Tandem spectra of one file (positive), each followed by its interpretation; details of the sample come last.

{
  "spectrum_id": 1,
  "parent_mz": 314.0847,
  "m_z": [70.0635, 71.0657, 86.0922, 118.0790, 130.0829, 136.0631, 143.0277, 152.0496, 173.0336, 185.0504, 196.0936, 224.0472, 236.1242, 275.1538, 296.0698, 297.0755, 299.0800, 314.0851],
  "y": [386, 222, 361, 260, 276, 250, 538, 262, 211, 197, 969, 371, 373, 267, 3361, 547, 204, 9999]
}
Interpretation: Formula candidates: C17H16NO3S+ (score 0.08, explains 41%). Low-mass fragments fit 70.0635 C4H8N+.

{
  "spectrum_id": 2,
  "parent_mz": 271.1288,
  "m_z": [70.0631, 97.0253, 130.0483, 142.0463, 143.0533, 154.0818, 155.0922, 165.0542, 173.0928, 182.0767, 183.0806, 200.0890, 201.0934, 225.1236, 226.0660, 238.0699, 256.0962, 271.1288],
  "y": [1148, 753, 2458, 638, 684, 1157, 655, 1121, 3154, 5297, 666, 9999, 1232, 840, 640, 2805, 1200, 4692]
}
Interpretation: Best ion formula, uncertain: C12H19N2O5+.

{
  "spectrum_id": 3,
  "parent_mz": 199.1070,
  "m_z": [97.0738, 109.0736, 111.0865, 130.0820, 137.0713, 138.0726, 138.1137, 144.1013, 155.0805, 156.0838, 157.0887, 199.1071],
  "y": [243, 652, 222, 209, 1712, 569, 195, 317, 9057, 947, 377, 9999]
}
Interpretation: Formula candidates: C9H15N2O3+ (score 0.18, explains 36%).

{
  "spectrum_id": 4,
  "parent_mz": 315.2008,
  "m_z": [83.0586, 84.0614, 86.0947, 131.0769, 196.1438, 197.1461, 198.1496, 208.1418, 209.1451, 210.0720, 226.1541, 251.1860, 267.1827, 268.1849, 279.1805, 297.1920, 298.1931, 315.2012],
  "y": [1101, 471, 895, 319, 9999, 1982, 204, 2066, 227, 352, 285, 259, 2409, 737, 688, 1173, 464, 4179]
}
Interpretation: Formula candidates: C14H27N4O4+ (score 0.62, explains 53%). If right, neutral C14H26N4O4, [M+H]+. Low-mass fragments fit 86.0947 C5H12N+.

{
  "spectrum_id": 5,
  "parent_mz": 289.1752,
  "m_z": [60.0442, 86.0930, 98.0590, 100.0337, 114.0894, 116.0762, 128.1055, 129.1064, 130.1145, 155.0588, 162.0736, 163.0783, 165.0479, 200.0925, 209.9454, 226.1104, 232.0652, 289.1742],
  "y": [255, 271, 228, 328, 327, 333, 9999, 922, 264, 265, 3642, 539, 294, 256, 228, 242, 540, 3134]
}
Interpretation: Formula candidates: C13H25N2O5+ (score 0.33, explains 57%).

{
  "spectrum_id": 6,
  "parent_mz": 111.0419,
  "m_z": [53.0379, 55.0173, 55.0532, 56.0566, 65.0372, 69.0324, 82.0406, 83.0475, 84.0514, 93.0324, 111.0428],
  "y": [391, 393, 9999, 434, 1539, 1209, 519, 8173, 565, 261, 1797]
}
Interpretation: Precursor loses CO to 83.0475, CH2O2 to 65.0372. Low-mass fragments fit 65.0372 C5H5+, 55.0532 C4H7+.

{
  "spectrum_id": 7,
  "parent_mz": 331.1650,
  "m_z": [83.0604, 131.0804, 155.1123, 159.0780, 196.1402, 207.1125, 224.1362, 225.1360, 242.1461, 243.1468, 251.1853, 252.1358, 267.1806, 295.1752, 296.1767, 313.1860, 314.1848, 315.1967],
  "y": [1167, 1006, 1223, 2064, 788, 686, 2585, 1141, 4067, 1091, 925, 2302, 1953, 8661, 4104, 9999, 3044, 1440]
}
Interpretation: Low-mass fragments fit 83.0604 C4H7N2+.

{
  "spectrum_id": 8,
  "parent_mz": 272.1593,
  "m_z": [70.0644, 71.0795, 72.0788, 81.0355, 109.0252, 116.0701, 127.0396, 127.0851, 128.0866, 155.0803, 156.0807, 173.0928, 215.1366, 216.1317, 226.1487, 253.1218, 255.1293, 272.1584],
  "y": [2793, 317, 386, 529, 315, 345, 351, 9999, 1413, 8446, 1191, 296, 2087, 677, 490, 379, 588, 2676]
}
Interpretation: [M+H]+ of C12H21N3O4; a weak lead is Gly-Pro-Val, CC(C)C(NC(=O)C1CCCN1C(=O)CN)C(=O)O or something close to it. Likely class: Polypeptides. Estimated probability 0.65.
Structure candidates for C12H21N3O4 [M+H]+, most likely first: Gly-Pro-Val, CC(C)C(NC(=O)C1CCCN1C(=O)CN)C(=O)O 0.65 | none of these 0.35

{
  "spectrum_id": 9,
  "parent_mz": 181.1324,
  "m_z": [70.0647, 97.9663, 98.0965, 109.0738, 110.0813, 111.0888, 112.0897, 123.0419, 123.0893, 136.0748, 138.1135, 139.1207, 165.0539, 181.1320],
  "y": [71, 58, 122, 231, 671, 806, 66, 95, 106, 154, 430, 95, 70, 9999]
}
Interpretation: Precursor loses C2H2O to 139.1207, C2H7N to 136.0748. Low-mass fragments fit 139.1207 C8H15N2+, 136.0748 C8H10NO+, 70.0647 C4H8N+.

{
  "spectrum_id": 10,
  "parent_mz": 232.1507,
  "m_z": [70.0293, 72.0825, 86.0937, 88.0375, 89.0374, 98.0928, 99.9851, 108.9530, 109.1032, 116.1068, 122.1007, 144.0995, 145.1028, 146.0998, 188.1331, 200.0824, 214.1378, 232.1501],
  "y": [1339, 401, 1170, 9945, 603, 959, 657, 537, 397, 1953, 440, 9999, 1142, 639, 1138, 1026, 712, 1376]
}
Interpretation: Precursor loses C6H10O4 to 86.0937. Low-mass fragments fit 88.0375 C3H6NO2+.

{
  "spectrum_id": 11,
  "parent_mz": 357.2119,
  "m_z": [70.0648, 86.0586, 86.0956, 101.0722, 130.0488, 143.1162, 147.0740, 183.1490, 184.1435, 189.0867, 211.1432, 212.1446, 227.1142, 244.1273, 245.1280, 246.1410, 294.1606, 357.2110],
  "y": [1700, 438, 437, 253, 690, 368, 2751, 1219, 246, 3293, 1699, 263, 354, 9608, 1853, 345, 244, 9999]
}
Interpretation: [M+H]+ of C16H28N4O5; a weak lead is Ile-Pro-Gln, CCC(C)C(N)C(=O)N1CCCC1C(=O)NC(CCC(N)=O)C(=O)O or something close to it. Estimated probability 0.52.
Structure candidates for C16H28N4O5 [M+H]+, most likely first: Ile-Pro-Gln, CCC(C)C(N)C(=O)N1CCCC1C(=O)NC(CCC(N)=O)C(=O)O 0.38 | Leu-Pro-Gln, CC(C)CC(N)C(=O)N1CCCC1C(=O)NC(CCC(N)=O)C(=O)O 0.20 | none of these 0.42

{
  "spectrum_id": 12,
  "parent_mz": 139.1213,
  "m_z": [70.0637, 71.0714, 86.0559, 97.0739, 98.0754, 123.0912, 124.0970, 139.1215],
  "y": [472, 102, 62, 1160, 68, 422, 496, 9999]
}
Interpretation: Precursor loses C3H6 to 97.0739. Low-mass fragments fit 123.0912 C7H11N2+, 70.0637 C4H8N+.

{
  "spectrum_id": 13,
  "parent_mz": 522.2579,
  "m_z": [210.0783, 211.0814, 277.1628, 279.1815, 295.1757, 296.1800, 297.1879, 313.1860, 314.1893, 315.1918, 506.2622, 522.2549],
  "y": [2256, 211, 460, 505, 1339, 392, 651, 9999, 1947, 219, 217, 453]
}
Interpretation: Ion C29H36N3O6+, likely [M+H]+ of C29H35N3O6; structure open. Estimated probability 0.79.
Structure candidates for C29H35N3O6 [M+H]+, most likely first: COc1cc(NC(=O)C2=C(N3CCOCC3)C(=Cc3ccc(N(C)C)cc3)C=CC2O)cc(OC)c1OC (in silico) 0.19 | none of these 0.81

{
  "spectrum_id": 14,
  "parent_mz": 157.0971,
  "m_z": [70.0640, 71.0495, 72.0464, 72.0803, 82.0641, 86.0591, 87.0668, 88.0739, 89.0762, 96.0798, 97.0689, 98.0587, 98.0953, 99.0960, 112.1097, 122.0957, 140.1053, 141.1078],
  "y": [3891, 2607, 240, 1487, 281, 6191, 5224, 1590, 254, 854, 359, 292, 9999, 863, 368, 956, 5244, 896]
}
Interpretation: Ion C7H13N2O2+, likely [M+H]+ of C7H12N2O2; structure open. Estimated probability 0.83.

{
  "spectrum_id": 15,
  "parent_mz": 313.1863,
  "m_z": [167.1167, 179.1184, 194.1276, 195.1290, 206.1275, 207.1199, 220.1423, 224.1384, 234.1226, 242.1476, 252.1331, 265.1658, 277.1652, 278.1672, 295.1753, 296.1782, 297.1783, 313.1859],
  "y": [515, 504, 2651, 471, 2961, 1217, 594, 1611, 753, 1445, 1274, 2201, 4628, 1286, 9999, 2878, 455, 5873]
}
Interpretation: Ion C14H25N4O4+, likely [M+H]+ of C14H24N4O4; structure open. Likely class: Carboxylic acids and derivatives. Estimated probability 0.88.
